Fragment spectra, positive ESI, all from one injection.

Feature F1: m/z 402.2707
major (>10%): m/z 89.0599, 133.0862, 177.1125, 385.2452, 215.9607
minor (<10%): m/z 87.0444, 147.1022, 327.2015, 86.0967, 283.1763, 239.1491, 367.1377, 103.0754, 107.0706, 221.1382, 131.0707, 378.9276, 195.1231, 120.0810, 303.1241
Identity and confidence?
Fragments with one fitting formula: 147.1022 C7H15O3+, 133.0862 C6H13O3+, 89.0599 C4H9O2+, 87.0444 C4H7O2+, 86.0967 C5H12N+. Observed at 4.0 min.

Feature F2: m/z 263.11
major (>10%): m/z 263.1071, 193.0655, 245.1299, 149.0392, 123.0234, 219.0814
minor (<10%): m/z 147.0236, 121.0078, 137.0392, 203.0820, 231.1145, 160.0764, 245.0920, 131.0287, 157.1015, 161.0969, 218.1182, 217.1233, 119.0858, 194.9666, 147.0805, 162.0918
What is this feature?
Probably not a sample metabolite as such: calcium adduct ion, CaC9H23N2O2S+. Observed at 3.8 min.

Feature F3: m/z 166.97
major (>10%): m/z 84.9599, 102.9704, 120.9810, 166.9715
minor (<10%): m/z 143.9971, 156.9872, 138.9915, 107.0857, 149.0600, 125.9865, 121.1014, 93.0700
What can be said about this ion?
Reads as inorganic or metal-containing ion. Observed at 3.8 min.

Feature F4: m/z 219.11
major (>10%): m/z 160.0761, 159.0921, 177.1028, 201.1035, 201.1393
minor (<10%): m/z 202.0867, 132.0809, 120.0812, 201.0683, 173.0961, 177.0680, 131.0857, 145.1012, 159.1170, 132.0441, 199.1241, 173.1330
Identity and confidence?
Unknown. Observed at 3.9 min.

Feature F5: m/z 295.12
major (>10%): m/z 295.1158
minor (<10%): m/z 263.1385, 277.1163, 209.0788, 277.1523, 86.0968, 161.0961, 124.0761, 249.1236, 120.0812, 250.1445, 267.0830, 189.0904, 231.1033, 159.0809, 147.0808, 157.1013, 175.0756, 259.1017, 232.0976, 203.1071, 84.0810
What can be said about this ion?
Fragments with one fitting formula: 157.1013 C12H13+, 124.0761 C7H10NO+, 120.0812 C8H10N+, 86.0968 C5H12N+, 84.0810 C5H10N+. Observed at 3.4 min.

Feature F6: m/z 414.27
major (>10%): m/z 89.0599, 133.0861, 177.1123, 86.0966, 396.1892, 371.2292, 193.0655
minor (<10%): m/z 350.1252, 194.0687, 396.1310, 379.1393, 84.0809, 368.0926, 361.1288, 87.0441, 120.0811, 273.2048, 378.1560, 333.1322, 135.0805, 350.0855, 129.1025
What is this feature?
Fragments with one fitting formula: 133.0861 C6H13O3+, 89.0599 C4H9O2+, 86.0966 C5H12N+, 84.0809 C5H10N+. Observed at 3.5 min.

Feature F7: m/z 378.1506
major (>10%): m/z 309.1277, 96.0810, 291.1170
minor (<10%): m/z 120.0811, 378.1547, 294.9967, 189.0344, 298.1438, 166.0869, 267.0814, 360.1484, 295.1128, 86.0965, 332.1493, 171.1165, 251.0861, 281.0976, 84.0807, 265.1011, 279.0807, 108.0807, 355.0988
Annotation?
Fragments with one fitting formula: 166.0869 C9H12NO2+, 120.0811 C8H10N+, 96.0810 C6H10N+. Observed at 4.0 min.

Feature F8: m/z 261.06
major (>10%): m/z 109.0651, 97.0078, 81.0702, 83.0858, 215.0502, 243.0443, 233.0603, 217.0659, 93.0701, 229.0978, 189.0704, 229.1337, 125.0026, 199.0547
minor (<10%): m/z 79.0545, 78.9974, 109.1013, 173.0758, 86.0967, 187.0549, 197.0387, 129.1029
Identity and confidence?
Fragments with one fitting formula: 109.0651 C7H9O+, 93.0701 C7H9+, 81.0702 C6H9+, 79.0545 C6H7+. Observed at 4.5 min.

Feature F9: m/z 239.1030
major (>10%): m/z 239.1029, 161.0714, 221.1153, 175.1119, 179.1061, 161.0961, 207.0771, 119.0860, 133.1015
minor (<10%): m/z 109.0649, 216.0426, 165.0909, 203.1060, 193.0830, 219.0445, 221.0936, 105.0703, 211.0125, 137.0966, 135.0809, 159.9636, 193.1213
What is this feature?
Fragments with one fitting formula: 137.0966 C9H13O+, 135.0809 C9H11O+, 133.1015 C10H13+, 119.0860 C9H11+, 109.0649 C7H9O+, 105.0703 C8H9+. Observed at 4.2 min.

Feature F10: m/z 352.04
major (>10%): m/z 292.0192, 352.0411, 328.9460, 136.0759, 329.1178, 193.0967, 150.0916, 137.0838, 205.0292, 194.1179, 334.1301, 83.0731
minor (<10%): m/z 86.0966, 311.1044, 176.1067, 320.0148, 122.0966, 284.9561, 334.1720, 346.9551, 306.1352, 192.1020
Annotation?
Fragments with one fitting formula: 150.0916 C9H12NO+, 136.0759 C8H10NO+, 122.0966 C8H12N+, 86.0966 C5H12N+. Observed at 3.7 min.

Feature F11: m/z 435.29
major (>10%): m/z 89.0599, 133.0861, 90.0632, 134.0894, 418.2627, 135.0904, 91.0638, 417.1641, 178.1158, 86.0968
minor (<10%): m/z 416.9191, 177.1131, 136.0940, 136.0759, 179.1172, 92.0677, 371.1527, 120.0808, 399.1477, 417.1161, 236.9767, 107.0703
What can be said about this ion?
Fragments with one fitting formula: 136.0759 C8H10NO+, 133.0861 C6H13O3+, 120.0808 C8H10N+, 89.0599 C4H9O2+, 86.0968 C5H12N+. Observed at 3.8 min.

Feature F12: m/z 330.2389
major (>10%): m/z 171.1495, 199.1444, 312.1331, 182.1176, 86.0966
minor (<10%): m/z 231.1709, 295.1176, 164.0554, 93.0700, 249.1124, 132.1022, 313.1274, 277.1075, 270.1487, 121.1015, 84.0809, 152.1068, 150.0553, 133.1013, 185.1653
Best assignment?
Fragments with one fitting formula: 171.1495 C9H19N2O+, 86.0966 C5H12N+. Observed at 3.9 min.

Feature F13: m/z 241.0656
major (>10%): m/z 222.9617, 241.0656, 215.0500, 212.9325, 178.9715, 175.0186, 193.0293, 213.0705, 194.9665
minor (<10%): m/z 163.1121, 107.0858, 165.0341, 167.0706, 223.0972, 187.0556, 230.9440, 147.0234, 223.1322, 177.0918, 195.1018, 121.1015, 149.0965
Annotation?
Fragments with one fitting formula: 149.0965 C10H13O+, 121.1015 C9H13+, 107.0858 C8H11+. Observed at 4.3 min.

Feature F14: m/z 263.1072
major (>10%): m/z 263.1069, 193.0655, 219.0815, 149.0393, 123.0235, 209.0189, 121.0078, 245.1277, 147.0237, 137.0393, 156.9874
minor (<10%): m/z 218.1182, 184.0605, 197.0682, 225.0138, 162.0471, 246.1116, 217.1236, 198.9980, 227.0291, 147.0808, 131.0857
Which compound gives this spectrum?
Fragments with one fitting formula: 131.0857 C10H11+. Observed at 4.0 min.

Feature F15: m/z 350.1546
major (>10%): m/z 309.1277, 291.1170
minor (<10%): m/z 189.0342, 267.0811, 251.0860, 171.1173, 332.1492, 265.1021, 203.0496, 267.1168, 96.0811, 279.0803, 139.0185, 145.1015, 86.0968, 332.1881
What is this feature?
No confident match or formula. Observed at 3.9 min.

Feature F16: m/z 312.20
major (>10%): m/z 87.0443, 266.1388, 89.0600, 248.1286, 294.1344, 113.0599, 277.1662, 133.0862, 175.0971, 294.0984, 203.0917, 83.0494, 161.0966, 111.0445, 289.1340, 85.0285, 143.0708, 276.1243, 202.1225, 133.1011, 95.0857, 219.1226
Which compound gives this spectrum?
Fragments with one fitting formula: 133.1011 C10H13+, 133.0862 C6H13O3+, 113.0599 C6H9O2+, 111.0445 C6H7O2+, 95.0857 C7H11+, 89.0600 C4H9O2+, 87.0443 C4H7O2+, 85.0285 C4H5O2+, 83.0494 C5H7O+. Observed at 3.9 min.

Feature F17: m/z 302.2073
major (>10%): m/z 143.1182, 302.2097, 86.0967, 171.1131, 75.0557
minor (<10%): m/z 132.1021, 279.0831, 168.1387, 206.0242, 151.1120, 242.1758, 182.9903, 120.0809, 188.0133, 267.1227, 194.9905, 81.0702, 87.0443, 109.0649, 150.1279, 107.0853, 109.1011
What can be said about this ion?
Fragments with one fitting formula: 171.1131 C8H15N2O2+, 168.1387 C10H18NO+, 151.1120 C10H15O+, 143.1182 C7H15N2O+, 132.1021 C6H14NO2+, 86.0967 C5H12N+, 75.0557 C2H7N2O+. Observed at 4.1 min.

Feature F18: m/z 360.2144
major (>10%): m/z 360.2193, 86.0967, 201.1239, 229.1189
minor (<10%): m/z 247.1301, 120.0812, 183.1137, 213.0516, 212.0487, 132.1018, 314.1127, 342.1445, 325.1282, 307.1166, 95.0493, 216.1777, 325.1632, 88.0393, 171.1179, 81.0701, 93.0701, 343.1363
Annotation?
Fragments with one fitting formula: 132.1018 C6H14NO2+, 120.0812 C8H10N+, 86.0967 C5H12N+. Observed at 4.1 min.

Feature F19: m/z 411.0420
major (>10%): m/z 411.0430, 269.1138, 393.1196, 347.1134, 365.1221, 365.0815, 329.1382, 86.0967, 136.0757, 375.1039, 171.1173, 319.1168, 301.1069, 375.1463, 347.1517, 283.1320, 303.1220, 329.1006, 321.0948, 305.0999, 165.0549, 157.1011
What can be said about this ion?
Fragments with one fitting formula: 171.1173 C13H15+, 157.1011 C12H13+, 136.0757 C8H10NO+, 86.0967 C5H12N+. Observed at 3.7 min.

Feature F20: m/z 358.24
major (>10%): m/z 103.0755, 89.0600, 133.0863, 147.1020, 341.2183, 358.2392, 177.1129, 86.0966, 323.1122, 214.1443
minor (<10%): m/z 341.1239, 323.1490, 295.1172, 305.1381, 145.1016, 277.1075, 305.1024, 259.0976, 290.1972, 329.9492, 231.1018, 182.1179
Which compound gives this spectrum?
Fragments with one fitting formula: 147.1020 C7H15O3+, 145.1016 C11H13+, 133.0863 C6H13O3+, 103.0755 C5H11O2+, 89.0600 C4H9O2+, 86.0966 C5H12N+. Observed at 3.9 min.

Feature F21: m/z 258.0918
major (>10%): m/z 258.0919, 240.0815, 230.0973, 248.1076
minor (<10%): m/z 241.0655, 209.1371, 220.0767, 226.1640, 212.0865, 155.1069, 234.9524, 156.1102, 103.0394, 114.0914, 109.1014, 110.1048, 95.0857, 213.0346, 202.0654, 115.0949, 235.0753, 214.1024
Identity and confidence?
Fragments with one fitting formula: 155.1069 C9H15O2+, 114.0914 C6H12NO+, 109.1014 C8H13+, 103.0394 C4H7O3+, 95.0857 C7H11+. Observed at 4.0 min.

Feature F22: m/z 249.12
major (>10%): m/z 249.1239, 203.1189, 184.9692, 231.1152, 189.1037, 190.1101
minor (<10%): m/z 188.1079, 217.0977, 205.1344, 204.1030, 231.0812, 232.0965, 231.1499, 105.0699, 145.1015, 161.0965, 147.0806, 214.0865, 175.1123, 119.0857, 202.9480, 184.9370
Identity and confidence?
Fragments with one fitting formula: 119.0857 C9H11+, 105.0699 C8H9+. Observed at 3.4 min.

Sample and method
Study organism: Pseudonitzschia
Mass spectrometer: Q-Exactive
Study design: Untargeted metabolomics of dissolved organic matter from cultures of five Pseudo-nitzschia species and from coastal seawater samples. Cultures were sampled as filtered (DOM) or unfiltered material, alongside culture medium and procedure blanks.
Material: coastal seawater dissolved organic matter
Setting: coastal seawater site
Extract: unfiltered
Title: Pseudonitzschia Metabolomes
Repository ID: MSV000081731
